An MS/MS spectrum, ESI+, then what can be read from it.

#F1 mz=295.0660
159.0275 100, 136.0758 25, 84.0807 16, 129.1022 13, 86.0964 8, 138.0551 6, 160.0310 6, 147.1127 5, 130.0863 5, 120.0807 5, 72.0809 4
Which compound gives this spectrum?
Tentative composition C10H8N8NaO2+. This scan alone may not settle the call. Estimated probability 0.86. tR 20 s.
Fragment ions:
m/z 159.0275 C5H4N4NaO+ (C5H4N4O lost)

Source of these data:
Species: Mus sp.
MS platform: Q Exactive
Preparation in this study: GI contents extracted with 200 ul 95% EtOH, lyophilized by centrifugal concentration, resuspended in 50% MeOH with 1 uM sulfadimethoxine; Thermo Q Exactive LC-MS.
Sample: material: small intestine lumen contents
Dataset: Mice GI lumen contents
Tags: Metabolomics, Mice, Mice GI contents
MassIVE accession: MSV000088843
